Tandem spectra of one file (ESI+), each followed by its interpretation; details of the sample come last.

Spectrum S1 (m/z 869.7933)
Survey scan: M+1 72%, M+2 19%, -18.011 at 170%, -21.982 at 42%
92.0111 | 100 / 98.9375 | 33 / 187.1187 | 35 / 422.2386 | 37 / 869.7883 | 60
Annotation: Tentative composition C55H106NaO5+. This ion alone may not settle the call. It comes off at 1709 s. Energy setting: 30.

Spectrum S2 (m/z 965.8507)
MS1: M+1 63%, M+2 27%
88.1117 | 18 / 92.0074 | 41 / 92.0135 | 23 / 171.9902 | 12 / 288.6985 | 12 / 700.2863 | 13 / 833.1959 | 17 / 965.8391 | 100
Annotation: Tentative composition C61H114NaO6+. This ion alone may not settle the call. It comes off at 1710 s. Energy setting: 30.

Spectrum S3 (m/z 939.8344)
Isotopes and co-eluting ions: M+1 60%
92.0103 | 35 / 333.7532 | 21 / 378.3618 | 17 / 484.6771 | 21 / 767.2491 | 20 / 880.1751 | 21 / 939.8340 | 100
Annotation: Tentative composition C59H112NaO6+. This ion alone may not settle the call. It comes off at 1710 s. Energy setting: 30.

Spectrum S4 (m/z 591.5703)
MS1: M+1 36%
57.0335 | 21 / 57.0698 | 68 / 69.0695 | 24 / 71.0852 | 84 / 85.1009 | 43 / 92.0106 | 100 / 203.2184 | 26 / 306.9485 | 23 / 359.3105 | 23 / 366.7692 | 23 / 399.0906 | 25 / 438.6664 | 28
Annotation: Low-mass fragments fit 85.1009 C6H13+, 71.0852 C5H11+, 69.0695 C5H9+, 57.0698 C4H9+, 57.0335 C3H5O+. It comes off at 1711 s. Energy setting: 30.

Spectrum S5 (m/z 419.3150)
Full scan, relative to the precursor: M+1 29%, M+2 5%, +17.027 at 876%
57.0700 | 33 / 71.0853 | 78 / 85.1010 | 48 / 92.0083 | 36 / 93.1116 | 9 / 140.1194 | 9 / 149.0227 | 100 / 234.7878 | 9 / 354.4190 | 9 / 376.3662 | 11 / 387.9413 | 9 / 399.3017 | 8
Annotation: Ion C26H43O4+, likely [M+H]+ of C26H42O4; structure open. Likely class: Benzene and substituted derivatives. It comes off at 1712 s. Energy setting: 30.
Fragment ions: 57.0700: C4H9+ | 71.0853: C5H11+ | 85.1010: C6H13+ | 149.0227: C8H5O3+
Structure candidates for C26H42O4 [M+H]+, most likely first: Diisononyl phthalate, CC(C)CCCCCCOC(=O)c1ccccc1C(=O)OCCCCCCC(C)C: 0.30 | Bis(3,5,5-trimethylhexyl) phthalate, CC(CCOC(=O)c1ccccc1C(=O)OCCC(C)CC(C)(C)C)CC(C)(C)C: 0.05 | bis(2,4-dimethylheptyl) benzene-1,2-dicarboxylate, CCCC(C)CC(C)COC(=O)c1ccccc1C(=O)OCC(C)CC(C)CCC: 0.03 | not listed: 0.62

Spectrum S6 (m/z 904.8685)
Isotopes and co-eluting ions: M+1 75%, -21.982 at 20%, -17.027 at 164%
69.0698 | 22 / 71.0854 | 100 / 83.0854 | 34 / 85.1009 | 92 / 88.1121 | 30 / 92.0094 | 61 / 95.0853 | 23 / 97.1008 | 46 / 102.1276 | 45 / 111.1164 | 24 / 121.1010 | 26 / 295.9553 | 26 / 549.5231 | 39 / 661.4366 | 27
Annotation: Low-mass fragments fit 121.1010 C9H13+, 111.1164 C8H15+, 102.1276 C6H16N+, 97.1008 C7H13+, 95.0853 C7H11+, 88.1121 C5H14N+, 85.1009 C6H13+, 83.0854 C6H11+, 71.0854 C5H11+, 69.0698 C5H9+. It comes off at 1712 s. Energy setting: 30.

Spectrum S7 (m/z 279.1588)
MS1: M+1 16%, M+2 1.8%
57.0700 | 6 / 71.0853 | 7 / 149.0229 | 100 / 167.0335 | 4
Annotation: Tentatively MEHP, CCCCC(CC)COC(=O)c1ccccc1C(=O)O (C16H22O4, [M+H]+). Likely class: Benzene and substituted derivatives. It comes off at 1713 s. Energy setting: 30.
Fragment ions: 57.0700: C4H9+ | 71.0853: C5H11+ | 149.0229: C8H5O3+ (C8H18O lost) | 167.0335: C8H7O4+ (C8H16 lost)
Structure candidates for C16H22O4 [M+H]+, most likely first: MEHP, CCCCC(CC)COC(=O)c1ccccc1C(=O)O: 0.67 | Octyl hydrogen phthalate, CCCCCCCCOC(=O)c1ccccc1C(=O)O: 0.04 | not listed: 0.29

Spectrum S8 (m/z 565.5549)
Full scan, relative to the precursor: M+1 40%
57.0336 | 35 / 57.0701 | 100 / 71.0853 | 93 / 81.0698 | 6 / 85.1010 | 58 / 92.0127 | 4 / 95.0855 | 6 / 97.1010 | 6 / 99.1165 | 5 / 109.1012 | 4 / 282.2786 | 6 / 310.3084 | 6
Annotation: Candidate ion formulas, none certain: C37H73O3+, score 0.88. Top candidate: [M+H]+ of C37H72O3. If C37H73O3+: main product ions: 109.1012 C8H13+, 99.1165 C7H15+, 97.1010 C7H13+, 95.0855 C7H11+, 85.1010 C6H13+, 81.0698 C6H9+, 71.0853 C5H11+, 57.0701 C4H9+, 57.0336 C3H5O+. It comes off at 1713 s. Energy setting: 30.

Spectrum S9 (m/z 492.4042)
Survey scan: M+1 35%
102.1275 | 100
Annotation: Tentative composition C30H54NO4+. It comes off at 1713 s. Energy setting: 30.

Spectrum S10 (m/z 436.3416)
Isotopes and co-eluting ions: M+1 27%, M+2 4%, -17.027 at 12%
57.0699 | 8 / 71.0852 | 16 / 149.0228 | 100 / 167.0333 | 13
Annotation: Ion C26H46NO4+, likely [M+NH4]+ of C26H42O4; structure open. Likely class: Benzene and substituted derivatives. It comes off at 1714 s. Energy setting: 30.
Fragment ions: 57.0699: C4H9+ | 71.0852: C5H11+ | 149.0228: C8H5O3+ | 167.0333: C8H7O4+
Structure candidates for C26H42O4 [M+NH4]+, most likely first: Dinonyl phthalate, CCCCCCCCCOC(=O)c1ccccc1C(=O)OCCCCCCCCC: 0.11 | Octyl decyl phthalate, CCCCCCCCCCOC(=O)c1ccccc1C(=O)OCCCCCCCC: 0.05 | 1-O-heptyl 2-O-undecyl benzene-1,2-dicarboxylate, CCCCCCCCCCCOC(=O)c1ccccc1C(=O)OCCCCCCC: 0.04 | bis(2-ethylheptyl) benzene-1,2-dicarboxylate, CCCCCC(CC)COC(=O)c1ccccc1C(=O)OCC(CC)CCCCC: 0.03 | not listed: 0.77

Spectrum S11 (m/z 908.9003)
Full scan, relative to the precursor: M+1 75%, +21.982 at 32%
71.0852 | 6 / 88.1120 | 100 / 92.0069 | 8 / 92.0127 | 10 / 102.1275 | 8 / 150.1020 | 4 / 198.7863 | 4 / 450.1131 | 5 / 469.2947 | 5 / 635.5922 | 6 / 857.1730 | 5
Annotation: Low-mass fragments fit 102.1275 C6H16N+, 88.1120 C5H14N+, 71.0852 C5H11+. It comes off at 1714 s. Energy setting: 30.

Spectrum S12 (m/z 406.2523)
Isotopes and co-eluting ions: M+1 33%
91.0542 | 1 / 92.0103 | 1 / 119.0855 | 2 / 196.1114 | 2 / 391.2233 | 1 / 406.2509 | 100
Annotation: Tentatively diAMS, CC(C)(c1ccccc1)c1ccc(Nc2ccc(C(C)(C)c3ccccc3)cc2)cc1 (C30H31N, [M+H]+). Likely class: Benzene and substituted derivatives. It comes off at 1714 s. Energy setting: 30.
Fragment ions: 91.0542: C7H7+ | 119.0855: C9H11+ | 196.1114: C14H14N+ | 406.2509: precursor
Structure candidates for C30H31N [M+H]+, most likely first: diAMS, CC(C)(c1ccccc1)c1ccc(Nc2ccc(C(C)(C)c3ccccc3)cc2)cc1: 0.68 | not listed: 0.32

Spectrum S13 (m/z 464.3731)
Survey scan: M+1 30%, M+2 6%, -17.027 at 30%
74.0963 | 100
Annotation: Tentative composition C28H50NO4+. It comes off at 1715 s. Energy setting: 30.
Fragment ions: 74.0963: C4H12N+

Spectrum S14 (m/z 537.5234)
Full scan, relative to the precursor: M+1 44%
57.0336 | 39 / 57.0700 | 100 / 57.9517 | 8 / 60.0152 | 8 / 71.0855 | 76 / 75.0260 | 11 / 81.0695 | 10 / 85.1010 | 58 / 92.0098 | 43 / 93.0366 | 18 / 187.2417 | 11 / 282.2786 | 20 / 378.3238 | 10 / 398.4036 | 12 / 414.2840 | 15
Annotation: Candidate ion formulas, none certain: C35H69O3+, score 0.88. Top candidate: [M+H]+ of C35H68O3. If C35H69O3+: fragment formulas: 85.1010 C6H13+, 81.0695 C6H9+, 71.0855 C5H11+, 57.0700 C4H9+, 57.0336 C3H5O+. It comes off at 1715 s. Energy setting: 30.

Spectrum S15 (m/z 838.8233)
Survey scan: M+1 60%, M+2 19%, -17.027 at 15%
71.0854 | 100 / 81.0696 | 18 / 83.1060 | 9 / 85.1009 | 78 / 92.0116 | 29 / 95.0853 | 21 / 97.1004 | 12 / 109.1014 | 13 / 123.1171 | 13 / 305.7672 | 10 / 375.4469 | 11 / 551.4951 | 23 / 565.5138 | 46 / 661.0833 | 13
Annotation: Ion C53H108NO5+, likely [M+NH4]+ of C53H104O5; structure open. Likely class: Glycerolipids. This scan alone may not settle the call. It comes off at 1717 s. Energy setting: 30.
Fragment ions: 71.0854: C5H11+ | 81.0696: C6H9+ | 85.1009: C6H13+ | 95.0853: C7H11+ | 97.1004: C7H13+ | 109.1014: C8H13+ | 123.1171: C9H15+

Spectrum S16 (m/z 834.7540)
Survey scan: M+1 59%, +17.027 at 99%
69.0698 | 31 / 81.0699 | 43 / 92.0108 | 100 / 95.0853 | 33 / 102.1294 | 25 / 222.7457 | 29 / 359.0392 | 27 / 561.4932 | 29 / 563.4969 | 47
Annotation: Tentative composition C52H100NO6+. Likely class: Glycerolipids. It comes off at 1718 s. Energy setting: 30.
Fragment ions: 69.0698: C5H9+ | 81.0699: C6H9+ | 95.0853: C7H11+

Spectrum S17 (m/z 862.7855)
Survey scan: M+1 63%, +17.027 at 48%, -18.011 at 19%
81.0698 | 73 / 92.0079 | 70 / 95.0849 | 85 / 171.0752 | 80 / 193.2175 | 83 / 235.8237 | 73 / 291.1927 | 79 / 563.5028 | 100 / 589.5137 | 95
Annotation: Tentative composition C54H104NO6+. It comes off at 1719 s. Energy setting: 30.

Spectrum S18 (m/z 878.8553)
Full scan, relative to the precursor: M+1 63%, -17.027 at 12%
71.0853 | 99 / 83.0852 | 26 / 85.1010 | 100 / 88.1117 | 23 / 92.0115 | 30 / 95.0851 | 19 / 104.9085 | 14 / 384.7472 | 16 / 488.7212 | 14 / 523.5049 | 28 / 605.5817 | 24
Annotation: Tentative composition C56H112NO5+. This scan alone may not settle the call. It comes off at 1719 s. Energy setting: 30.
Fragment ions: 71.0853: C5H11+ | 83.0852: C6H11+ | 85.1010: C6H13+ | 95.0851: C7H11+

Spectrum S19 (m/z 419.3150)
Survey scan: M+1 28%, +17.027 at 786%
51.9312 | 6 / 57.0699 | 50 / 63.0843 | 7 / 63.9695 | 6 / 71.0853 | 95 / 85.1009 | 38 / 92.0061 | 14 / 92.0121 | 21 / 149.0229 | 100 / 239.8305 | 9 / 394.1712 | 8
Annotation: Ion C26H43O4+, likely [M+H]+ of C26H42O4; structure open. Likely class: Benzene and substituted derivatives. It comes off at 1719 s. Energy setting: 30.
Fragment ions: 57.0699: C4H9+ | 71.0853: C5H11+ | 85.1009: C6H13+ | 149.0229: C8H5O3+
Structure candidates for C26H42O4 [M+H]+, most likely first: Diisononyl phthalate, CC(C)CCCCCCOC(=O)c1ccccc1C(=O)OCCCCCCC(C)C: 0.30 | Bis(3,5,5-trimethylhexyl) phthalate, CC(CCOC(=O)c1ccccc1C(=O)OCCC(C)CC(C)(C)C)CC(C)(C)C: 0.05 | bis(2,4-dimethylheptyl) benzene-1,2-dicarboxylate, CCCC(C)CC(C)COC(=O)c1ccccc1C(=O)OCC(C)CC(C)CCC: 0.03 | not listed: 0.62

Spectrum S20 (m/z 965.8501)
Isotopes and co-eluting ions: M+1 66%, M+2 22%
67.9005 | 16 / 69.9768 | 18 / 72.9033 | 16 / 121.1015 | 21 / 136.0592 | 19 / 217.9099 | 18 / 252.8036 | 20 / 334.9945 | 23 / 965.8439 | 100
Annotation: Composition C61H114NaO6+; not identified further. This ion alone may not settle the call. It comes off at 1719 s. Energy setting: 30.

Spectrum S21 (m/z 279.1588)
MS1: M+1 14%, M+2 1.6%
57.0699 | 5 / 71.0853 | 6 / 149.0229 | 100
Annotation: Tentatively MEHP, CCCCC(CC)COC(=O)c1ccccc1C(=O)O (C16H22O4, [M+H]+). Likely class: Benzene and substituted derivatives. It comes off at 1720 s. Energy setting: 30.
Fragment ions: 57.0699: C4H9+ | 71.0853: C5H11+ | 149.0229: C8H5O3+ (C8H18O lost)
Structure candidates for C16H22O4 [M+H]+, most likely first: MEHP, CCCCC(CC)COC(=O)c1ccccc1C(=O)O: 0.66 | Octyl hydrogen phthalate, CCCCCCCCOC(=O)c1ccccc1C(=O)O: 0.04 | not listed: 0.30

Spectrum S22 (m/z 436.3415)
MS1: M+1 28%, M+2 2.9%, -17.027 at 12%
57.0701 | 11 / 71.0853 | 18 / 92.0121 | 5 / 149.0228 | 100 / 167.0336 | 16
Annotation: Ion C26H46NO4+, likely [M+NH4]+ of C26H42O4; structure open. It comes off at 1721 s. Energy setting: 30.
Fragment ions: 57.0701: C4H9+ | 71.0853: C5H11+ | 149.0228: C8H5O3+ | 167.0336: C8H7O4+
Structure candidates for C26H42O4 [M+NH4]+, most likely first: Dinonyl phthalate, CCCCCCCCCOC(=O)c1ccccc1C(=O)OCCCCCCCCC: 0.11 | Octyl decyl phthalate, CCCCCCCCCCOC(=O)c1ccccc1C(=O)OCCCCCCCC: 0.05 | 1-O-heptyl 2-O-undecyl benzene-1,2-dicarboxylate, CCCCCCCCCCCOC(=O)c1ccccc1C(=O)OCCCCCCC: 0.04 | bis(2-ethylheptyl) benzene-1,2-dicarboxylate, CCCCCC(CC)COC(=O)c1ccccc1C(=O)OCC(CC)CCCCC: 0.03 | not listed: 0.77

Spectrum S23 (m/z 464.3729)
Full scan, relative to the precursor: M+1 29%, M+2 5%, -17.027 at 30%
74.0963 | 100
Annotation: Tentative composition C28H50NO4+. It comes off at 1721 s. Energy setting: 30.
Fragment ions: 74.0963: C4H12N+

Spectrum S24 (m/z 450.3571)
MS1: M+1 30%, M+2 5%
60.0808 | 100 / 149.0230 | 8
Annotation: Composition C27H48NO4+; not identified further. This scan alone may not settle the call. It comes off at 1721 s. Energy setting: 30.
Fragment ions: 60.0808: C3H10N+ | 149.0230: C8H5O3+

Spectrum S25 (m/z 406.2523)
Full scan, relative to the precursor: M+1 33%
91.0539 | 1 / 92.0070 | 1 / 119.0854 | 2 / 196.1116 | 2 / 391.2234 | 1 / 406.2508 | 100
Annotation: Tentatively diAMS, CC(C)(c1ccccc1)c1ccc(Nc2ccc(C(C)(C)c3ccccc3)cc2)cc1 (C30H31N, [M+H]+). Likely class: Benzene and substituted derivatives. It comes off at 1722 s. Energy setting: 30.
Fragment ions: 91.0539: C7H7+ | 119.0854: C9H11+ | 196.1116: C14H14N+ | 406.2508: precursor
Structure candidates for C30H31N [M+H]+, most likely first: diAMS, CC(C)(c1ccccc1)c1ccc(Nc2ccc(C(C)(C)c3ccccc3)cc2)cc1: 0.68 | not listed: 0.32

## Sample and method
Sample origin: Mus musculus
Mass spectrometer: Thermo Q Exactive Orbitrap
Run details: material: differentiated adipocytes (cultured cells); genotype: wild type; treatment: odd-chain fatty acid mix (FA 15:0, FA 17:0); time: 96 h; strain: 3T3-L1; dose: 100 uM
Data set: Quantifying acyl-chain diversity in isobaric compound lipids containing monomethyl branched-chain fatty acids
